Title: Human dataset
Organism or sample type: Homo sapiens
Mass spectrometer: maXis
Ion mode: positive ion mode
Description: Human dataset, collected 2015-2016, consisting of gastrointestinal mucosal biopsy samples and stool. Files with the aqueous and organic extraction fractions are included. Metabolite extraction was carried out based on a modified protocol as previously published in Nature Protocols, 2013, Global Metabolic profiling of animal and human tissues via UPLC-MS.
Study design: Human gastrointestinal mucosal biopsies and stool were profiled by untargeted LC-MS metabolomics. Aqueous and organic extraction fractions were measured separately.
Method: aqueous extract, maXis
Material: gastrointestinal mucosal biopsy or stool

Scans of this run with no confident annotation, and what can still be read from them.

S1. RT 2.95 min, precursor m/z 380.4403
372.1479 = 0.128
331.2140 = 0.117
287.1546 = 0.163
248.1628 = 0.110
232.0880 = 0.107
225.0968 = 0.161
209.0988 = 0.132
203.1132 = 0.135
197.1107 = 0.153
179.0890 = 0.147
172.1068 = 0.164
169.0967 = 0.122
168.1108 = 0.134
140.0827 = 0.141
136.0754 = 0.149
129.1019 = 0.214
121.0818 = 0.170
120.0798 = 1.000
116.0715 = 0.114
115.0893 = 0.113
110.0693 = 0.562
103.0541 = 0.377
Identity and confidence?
By mass alone: 172.1068 C7H14N3O2+, 136.0754 C8H10NO+, 120.0798 C8H10N+, 103.0541 C8H7+. Often a marker: 120.0798 (phenylalanine immonium); isomers are possible. Formula: undetermined. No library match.

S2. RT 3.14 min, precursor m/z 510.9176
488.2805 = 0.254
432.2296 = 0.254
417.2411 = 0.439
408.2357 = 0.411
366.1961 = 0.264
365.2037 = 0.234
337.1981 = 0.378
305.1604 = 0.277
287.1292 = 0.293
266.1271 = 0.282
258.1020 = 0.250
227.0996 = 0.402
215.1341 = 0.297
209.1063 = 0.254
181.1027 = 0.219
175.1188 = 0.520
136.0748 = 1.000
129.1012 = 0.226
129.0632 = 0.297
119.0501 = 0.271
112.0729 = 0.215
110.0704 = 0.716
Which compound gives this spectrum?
By mass alone: 110.0704 C5H8N3+. Often a marker: 110.0704 (histidine immonium); isomers are possible. Formula: undetermined. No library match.

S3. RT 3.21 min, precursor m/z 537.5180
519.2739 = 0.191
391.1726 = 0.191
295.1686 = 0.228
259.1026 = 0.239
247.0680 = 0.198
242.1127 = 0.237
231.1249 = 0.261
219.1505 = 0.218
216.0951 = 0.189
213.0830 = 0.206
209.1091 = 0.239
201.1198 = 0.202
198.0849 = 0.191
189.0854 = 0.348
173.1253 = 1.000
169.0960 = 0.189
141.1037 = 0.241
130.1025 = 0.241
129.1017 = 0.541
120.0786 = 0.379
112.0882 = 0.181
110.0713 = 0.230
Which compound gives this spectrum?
Formula: undetermined. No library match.

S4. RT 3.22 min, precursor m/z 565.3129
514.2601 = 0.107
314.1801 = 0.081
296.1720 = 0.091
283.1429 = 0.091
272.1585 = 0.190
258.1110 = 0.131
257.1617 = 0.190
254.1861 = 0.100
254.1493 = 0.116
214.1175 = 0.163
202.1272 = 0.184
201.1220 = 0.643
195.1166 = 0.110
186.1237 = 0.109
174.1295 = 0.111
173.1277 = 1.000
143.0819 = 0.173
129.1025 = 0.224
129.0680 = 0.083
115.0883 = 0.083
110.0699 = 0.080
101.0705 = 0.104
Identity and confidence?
By mass alone: 101.0705 C4H9N2O+. Formula: undetermined. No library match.

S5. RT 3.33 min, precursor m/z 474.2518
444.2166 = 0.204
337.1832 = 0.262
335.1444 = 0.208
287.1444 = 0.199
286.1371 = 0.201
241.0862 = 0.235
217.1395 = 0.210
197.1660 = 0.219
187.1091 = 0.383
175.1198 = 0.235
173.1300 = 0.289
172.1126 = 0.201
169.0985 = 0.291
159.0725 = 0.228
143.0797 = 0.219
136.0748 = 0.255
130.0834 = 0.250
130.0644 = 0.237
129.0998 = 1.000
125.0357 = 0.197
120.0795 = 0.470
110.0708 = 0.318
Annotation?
By mass alone: 130.0644 C9H8N+, 120.0795 C8H10N+, 110.0708 C5H8N3+. Often a marker: 130.0644 (indole methylene), 120.0795 (phenylalanine immonium), 110.0708 (histidine immonium); isomers are possible. Formula: undetermined. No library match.

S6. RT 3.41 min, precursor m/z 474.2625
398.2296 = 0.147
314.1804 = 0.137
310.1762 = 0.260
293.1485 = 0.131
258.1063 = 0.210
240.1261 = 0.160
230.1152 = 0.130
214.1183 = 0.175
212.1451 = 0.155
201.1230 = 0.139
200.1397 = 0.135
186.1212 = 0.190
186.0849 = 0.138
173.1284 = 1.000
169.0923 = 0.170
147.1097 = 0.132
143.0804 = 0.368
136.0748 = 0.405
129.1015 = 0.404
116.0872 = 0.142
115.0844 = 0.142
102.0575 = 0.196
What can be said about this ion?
By mass alone: 143.0804 C6H11N2O2+. Formula: undetermined. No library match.

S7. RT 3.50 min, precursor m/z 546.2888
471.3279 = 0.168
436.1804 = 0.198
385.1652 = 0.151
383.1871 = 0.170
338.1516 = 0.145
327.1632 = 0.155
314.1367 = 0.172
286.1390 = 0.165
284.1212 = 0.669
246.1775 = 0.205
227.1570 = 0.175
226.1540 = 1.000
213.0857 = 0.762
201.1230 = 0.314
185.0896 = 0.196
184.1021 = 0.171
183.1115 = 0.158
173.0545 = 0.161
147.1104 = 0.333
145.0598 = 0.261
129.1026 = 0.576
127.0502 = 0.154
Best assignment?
By mass alone: 173.0545 C6H9N2O4+, 145.0598 C5H9N2O3+. Formula: undetermined. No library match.

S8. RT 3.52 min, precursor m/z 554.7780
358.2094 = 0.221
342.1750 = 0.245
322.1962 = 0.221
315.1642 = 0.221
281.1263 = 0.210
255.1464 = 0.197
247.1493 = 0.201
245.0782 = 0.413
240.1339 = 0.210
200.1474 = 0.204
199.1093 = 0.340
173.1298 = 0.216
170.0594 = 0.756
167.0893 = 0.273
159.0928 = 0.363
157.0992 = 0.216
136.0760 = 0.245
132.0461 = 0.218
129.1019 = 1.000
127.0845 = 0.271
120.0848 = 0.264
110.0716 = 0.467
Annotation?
By mass alone: 136.0760 C8H10NO+. Often a marker: 136.0760 (tyrosine immonium); isomers are possible. Formula: undetermined. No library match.

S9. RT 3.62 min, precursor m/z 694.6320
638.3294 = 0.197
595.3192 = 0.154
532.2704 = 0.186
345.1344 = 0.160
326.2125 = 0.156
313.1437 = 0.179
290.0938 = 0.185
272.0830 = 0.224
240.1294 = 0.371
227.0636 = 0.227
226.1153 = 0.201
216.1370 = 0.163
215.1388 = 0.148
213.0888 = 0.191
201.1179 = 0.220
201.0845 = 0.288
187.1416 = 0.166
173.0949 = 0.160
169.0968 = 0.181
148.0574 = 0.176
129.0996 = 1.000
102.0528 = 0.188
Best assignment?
Tentative composition C43H84NO5+. Some main peaks are unassigned, so the spectrum may be mixed.

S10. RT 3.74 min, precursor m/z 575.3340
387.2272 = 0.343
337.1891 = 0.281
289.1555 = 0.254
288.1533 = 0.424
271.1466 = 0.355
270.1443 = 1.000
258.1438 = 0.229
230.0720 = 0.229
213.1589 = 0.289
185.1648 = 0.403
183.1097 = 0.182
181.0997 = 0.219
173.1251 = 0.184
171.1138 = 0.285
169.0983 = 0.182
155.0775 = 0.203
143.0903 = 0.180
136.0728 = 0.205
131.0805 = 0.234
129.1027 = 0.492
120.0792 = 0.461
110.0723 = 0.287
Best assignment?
By mass alone: 131.0805 C5H11N2O2+. Formula: undetermined. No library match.

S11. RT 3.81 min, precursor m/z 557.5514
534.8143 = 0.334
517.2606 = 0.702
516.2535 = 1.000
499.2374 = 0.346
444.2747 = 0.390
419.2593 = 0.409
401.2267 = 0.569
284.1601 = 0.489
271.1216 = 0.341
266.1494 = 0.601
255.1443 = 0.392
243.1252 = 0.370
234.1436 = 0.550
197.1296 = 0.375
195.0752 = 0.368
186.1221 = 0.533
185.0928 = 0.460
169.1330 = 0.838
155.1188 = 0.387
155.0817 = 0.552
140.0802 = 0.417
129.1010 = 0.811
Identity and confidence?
Formula: undetermined. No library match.

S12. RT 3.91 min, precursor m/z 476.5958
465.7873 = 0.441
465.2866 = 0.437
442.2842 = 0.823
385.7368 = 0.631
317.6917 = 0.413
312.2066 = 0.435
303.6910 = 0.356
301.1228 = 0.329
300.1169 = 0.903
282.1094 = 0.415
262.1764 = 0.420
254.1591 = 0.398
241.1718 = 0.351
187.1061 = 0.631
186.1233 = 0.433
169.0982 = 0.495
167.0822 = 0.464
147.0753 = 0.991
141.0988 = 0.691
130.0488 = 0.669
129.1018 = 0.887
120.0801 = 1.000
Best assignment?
By mass alone: 147.0753 C5H11N2O3+, 130.0488 C5H8NO3+, 120.0801 C8H10N+. Often a marker: 120.0801 (phenylalanine immonium); isomers are possible. Formula: undetermined. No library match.

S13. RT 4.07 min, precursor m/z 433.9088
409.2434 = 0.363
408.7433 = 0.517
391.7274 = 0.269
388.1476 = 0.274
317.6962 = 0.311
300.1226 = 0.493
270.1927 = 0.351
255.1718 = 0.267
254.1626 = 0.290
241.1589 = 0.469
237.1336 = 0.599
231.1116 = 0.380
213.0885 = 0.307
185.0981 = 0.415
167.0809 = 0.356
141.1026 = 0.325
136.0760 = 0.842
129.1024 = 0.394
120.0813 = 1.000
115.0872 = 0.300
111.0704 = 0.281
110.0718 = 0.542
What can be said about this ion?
By mass alone: 141.1026 C7H13N2O+, 136.0760 C8H10NO+. Often a marker: 136.0760 (tyrosine immonium); isomers are possible. Formula: undetermined. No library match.

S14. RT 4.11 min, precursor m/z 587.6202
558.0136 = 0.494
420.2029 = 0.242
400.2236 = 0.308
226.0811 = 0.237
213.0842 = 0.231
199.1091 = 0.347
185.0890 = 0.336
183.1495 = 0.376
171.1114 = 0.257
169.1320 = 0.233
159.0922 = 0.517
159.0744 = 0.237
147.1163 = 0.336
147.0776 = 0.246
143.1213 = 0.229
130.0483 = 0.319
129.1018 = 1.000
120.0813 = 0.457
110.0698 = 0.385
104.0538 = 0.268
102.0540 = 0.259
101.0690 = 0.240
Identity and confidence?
By mass alone: 147.1163 C11H15+, 120.0813 C8H10N+, 102.0540 C4H8NO2+. Often a marker: 120.0813 (phenylalanine immonium); isomers are possible. Formula: undetermined. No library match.

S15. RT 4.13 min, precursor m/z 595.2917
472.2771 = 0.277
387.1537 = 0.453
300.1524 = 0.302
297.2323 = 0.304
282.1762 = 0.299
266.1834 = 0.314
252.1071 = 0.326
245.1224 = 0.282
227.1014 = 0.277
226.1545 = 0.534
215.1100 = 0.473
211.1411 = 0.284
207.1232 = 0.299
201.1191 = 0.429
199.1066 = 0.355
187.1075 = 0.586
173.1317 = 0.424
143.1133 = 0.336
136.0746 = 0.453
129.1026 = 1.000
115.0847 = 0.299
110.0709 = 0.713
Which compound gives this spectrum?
By mass alone: 173.1317 C13H17+. Formula: undetermined. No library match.

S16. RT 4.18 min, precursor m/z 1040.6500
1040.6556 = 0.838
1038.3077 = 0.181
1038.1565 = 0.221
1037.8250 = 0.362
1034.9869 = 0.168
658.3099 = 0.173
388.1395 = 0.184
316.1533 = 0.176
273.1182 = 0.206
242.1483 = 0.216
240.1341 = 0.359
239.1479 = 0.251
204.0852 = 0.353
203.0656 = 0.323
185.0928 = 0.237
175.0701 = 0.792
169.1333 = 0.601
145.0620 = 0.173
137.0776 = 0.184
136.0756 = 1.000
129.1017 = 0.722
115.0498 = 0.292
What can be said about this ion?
By mass alone: 169.1333 C9H17N2O+, 136.0756 C8H10NO+, 115.0498 C4H7N2O2+. Often a marker: 136.0756 (tyrosine immonium); isomers are possible. Formula: undetermined. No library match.

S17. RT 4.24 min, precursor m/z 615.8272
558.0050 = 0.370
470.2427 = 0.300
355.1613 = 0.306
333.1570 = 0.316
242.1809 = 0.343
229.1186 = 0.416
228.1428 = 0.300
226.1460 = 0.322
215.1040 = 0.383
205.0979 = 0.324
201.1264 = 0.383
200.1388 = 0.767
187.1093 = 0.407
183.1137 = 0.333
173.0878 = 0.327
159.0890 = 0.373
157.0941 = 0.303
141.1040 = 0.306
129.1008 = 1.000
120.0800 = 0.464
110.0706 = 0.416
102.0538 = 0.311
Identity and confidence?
By mass alone: 120.0800 C8H10N+, 110.0706 C5H8N3+, 102.0538 C4H8NO2+. Often a marker: 120.0800 (phenylalanine immonium), 110.0706 (histidine immonium); isomers are possible. Formula: undetermined. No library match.

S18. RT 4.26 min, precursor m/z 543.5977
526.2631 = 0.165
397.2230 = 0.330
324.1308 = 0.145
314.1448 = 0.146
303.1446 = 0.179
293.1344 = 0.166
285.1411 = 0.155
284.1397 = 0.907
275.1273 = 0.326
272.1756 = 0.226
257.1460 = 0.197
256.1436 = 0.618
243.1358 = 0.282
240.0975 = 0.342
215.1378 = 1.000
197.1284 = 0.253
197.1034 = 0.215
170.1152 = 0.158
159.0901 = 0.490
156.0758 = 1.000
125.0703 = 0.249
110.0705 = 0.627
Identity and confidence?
By mass alone: 159.0901 C10H11N2+, 156.0758 C6H10N3O2+, 110.0705 C5H8N3+. Often a marker: 159.0901 (tryptophan immonium), 110.0705 (histidine immonium); isomers are possible. Formula: undetermined. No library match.

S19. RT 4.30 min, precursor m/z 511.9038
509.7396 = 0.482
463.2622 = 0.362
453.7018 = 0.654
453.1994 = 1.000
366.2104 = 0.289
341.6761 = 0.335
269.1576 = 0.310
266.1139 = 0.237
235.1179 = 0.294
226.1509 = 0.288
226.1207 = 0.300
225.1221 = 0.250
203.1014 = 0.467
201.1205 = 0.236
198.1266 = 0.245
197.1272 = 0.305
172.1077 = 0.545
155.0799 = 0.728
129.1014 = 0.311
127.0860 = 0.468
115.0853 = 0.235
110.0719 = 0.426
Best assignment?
By mass alone: 115.0853 C5H11N2O+. Formula: undetermined. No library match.

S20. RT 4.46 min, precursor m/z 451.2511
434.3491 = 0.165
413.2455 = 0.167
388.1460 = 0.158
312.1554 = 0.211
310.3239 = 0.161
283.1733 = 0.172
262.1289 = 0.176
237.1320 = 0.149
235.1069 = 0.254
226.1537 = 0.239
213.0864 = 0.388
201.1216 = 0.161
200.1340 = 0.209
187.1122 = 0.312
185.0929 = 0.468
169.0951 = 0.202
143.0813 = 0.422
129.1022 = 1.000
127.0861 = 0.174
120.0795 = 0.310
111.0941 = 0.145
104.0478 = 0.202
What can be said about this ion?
By mass alone: 120.0795 C8H10N+. Often a marker: 120.0795 (phenylalanine immonium); isomers are possible. Formula: undetermined. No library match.

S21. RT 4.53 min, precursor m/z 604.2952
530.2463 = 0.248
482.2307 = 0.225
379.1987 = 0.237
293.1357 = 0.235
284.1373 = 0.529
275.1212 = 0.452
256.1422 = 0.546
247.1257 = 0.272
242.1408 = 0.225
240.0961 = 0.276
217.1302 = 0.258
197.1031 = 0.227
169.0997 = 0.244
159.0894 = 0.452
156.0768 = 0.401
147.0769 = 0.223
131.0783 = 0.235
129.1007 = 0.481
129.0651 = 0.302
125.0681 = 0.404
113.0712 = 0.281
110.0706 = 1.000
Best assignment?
By mass alone: 169.0997 C13H13+, 129.0651 C5H9N2O2+, 113.0712 C5H9N2O+, 110.0706 C5H8N3+. Often a marker: 110.0706 (histidine immonium); isomers are possible. Formula: undetermined. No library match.

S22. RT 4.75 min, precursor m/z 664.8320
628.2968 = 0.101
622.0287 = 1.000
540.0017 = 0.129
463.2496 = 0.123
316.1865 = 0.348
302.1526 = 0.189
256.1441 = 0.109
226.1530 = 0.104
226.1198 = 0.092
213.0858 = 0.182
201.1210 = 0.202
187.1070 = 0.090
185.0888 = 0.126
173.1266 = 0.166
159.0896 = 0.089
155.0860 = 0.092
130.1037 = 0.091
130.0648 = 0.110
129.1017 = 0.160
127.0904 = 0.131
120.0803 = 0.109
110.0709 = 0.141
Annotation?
By mass alone: 130.0648 C9H8N+, 120.0803 C8H10N+. Formula: undetermined. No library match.
